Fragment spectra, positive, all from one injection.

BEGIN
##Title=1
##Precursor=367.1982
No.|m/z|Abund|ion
1|70.0657|236|C4H8N+
2|98.0606|23|
3|110.0712|24|
4|112.0875|50|C5H10N3+
5|116.0710|97|C5H10NO2+
6|126.0552|43|C6H8NO2+
7|127.0867|1000|C6H11N2O+
8|128.0897|75|
9|155.0818|713|C7H11N2O2+
10|156.0832|51|
11|157.1084|41|C6H13N4O+
12|167.1179|30|
13|173.0928|65|C7H13N2O3+
14|195.1134|55|C10H15N2O2+
15|209.1401|21|
16|213.1237|586|C10H17N2O3+
17|214.1271|57|
18|252.1348|72|C12H18N3O3+
19|254.1603|26|
20|270.1448|50|C12H20N3O4+ (loss of C5H7NO)
21|310.1771|40|C15H24N3O4+ (loss of C2H3NO)
22|352.1985|35|
END
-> Tentatively NCC(=O)N1CCCC1C(=O)N1CCCC1C(=O)N1CCCC1C(=O)O or a related isomer (C17H26N4O5, [M+H]+). Confidence 0.64. It comes off at 36 s.
Ranked candidates for C17H26N4O5 [M+H]+: 64% NCC(=O)N1CCCC1C(=O)N1CCCC1C(=O)N1CCCC1C(=O)O | 36% none of these

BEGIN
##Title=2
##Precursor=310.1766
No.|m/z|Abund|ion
1|70.0657|288|C4H8N+
2|83.0612|28|
3|84.0448|60|C4H6NO+
4|98.0601|141|C5H8NO+
5|110.0720|39|
6|116.0708|226|C5H10NO2+
7|123.0447|27|
8|126.0547|88|C6H8NO2+
9|129.1024|65|C6H13N2O+
10|136.0757|171|C8H10NO+
11|147.0763|48|C5H11N2O3+
12|165.0549|65|C9H9O3+
13|167.1172|34|
14|182.0814|46|C9H12NO3+
15|195.1116|38|
16|202.0863|25|
17|213.1234|1000|C10H17N2O3+ (loss of C5H7NO)
18|214.1262|90|
19|244.1288|68|C10H18N3O4+ (loss of C5H6)
20|247.1079|30|
21|292.1294|35|
22|310.1762|50|C15H24N3O4+ precursor
END
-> Likely Pro-Pro-Pro, O=C(O)C1CCCN1C(=O)C1CCCN1C(=O)C1CCCN1 or a close isomer (C15H23N3O4, [M+H]+). Confidence 0.74. It comes off at 38 s.
Ranked candidates for C15H23N3O4 [M+H]+: 74% Pro-Pro-Pro, O=C(O)C1CCCN1C(=O)C1CCCN1C(=O)C1CCCN1 | 26% none of these

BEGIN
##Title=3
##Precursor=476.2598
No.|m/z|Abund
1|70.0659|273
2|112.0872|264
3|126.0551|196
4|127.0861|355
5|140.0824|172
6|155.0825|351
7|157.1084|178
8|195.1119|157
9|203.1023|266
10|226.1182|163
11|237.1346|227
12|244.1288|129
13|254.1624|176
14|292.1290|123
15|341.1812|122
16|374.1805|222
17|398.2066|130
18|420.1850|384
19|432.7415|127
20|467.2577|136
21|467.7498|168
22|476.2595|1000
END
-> Fragments with one fitting formula: 157.1084 C6H13N4O+, 126.0551 C6H8NO2+, 112.0872 C5H10N3+, 70.0659 C4H8N+. It comes off at 39 s.

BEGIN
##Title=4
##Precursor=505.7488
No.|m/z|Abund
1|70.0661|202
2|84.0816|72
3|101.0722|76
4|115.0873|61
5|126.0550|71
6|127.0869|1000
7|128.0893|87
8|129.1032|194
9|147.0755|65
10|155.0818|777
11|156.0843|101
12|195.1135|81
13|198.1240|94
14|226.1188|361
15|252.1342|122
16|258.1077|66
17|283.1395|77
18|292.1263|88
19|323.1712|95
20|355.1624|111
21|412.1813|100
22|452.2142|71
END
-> Fragments with one fitting formula: 155.0818 C7H11N2O2+, 129.1032 C6H13N2O+, 127.0869 C6H11N2O+, 115.0873 C5H11N2O+, 84.0816 C5H10N+, 70.0661 C4H8N+. It comes off at 42 s.

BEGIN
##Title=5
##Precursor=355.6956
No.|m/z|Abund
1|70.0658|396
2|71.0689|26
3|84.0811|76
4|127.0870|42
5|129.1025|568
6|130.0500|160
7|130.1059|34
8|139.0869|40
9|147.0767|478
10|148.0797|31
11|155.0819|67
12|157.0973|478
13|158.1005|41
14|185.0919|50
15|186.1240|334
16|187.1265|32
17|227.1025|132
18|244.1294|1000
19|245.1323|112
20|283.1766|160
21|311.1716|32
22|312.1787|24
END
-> Fragments with one fitting formula: 155.0819 C7H11N2O2+, 147.0767 C5H11N2O3+, 130.0500 C5H8NO3+, 129.1025 C6H13N2O+, 84.0811 C5H10N+, 70.0658 C4H8N+. It comes off at 44 s.

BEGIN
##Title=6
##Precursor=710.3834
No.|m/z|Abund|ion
1|129.1024|78|C6H13N2O+
2|157.0973|323|C7H13N2O2+
3|185.0925|304|C8H13N2O3+
4|186.0953|36|
5|186.1239|60|C8H16N3O2+
6|244.1293|196|C10H18N3O4+
7|264.1347|93|C13H18N3O3+
8|282.1454|76|C13H20N3O4+
9|283.1769|349|
10|284.1794|59|
11|339.1673|90|
12|372.2241|42|
13|380.2300|369|
14|381.2326|84|
15|449.2514|37|
16|467.2614|432|
17|468.2643|104|
18|526.2982|103|
19|623.3513|98|C28H47N8O8+ (loss of C3H5NO2)
20|624.3546|35|
21|692.3710|33|
22|710.3831|1000|C31H52N9O10+ precursor
END
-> Likely formula C31H51N9O10 ([M+H]+, ion C31H52N9O10+). Confidence 0.87. It comes off at 46 s.
Ranked candidates for C31H51N9O10 [M+H]+: 19% NCCCCC(NC(=O)CNC(=O)C1CCCN1C(=O)C1CCCN1C(=O)C(N)CO)C(=O)N1CCCC1C(=O)NC(CCC(N)=O)C(=O)O (in silico) | 81% none of these

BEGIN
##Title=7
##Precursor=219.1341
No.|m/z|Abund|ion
1|60.0459|29|
2|86.0971|524|C5H12N+
3|87.0986|27|
4|100.0760|28|
5|122.0580|1000|
6|128.0555|42|
7|128.1067|36|
8|132.1017|242|C6H14NO2+ (loss of C3H5NO2)
9|137.0591|136|C8H9O2+ (loss of CH10N2O2)
10|138.0226|40|
11|146.0649|54|
12|156.0339|65|
13|173.1280|68|C8H17N2O2+ (loss of CH2O2)
14|174.0435|30|
15|203.1179|34|
END
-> Likely formula C9H18N2O4 ([M+H]+, ion C9H19N2O4+). This scan alone may not settle the call. Confidence 0.92. It comes off at 47 s.
Ranked candidates for C9H18N2O4 [M+H]+: 11% Serylleucine, CC(C)CC(NC(=O)C(N)CO)C(=O)O | 89% none of these

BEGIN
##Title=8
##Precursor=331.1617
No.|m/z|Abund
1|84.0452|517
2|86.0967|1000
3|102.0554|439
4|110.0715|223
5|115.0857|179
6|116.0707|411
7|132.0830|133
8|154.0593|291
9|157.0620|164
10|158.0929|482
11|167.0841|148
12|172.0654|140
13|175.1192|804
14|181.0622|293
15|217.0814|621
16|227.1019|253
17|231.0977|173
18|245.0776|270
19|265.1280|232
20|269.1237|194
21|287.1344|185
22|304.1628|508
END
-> Fragments with one fitting formula: 158.0929 C6H12N3O2+, 116.0707 C5H10NO2+, 110.0715 C5H8N3+, 102.0554 C4H8NO2+, 86.0967 C5H12N+, 84.0452 C4H6NO+. It comes off at 49 s.

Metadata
Species: Homo sapiens
Acquired on: maXis
Preparation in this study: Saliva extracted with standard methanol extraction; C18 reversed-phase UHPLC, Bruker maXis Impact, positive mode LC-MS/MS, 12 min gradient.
Extract: methanol
Time: time point 1
Material: saliva
Treatment: before tooth brushing
Data set: SEED - Saliva Metabolomics
Keywords: SEED, Saliva
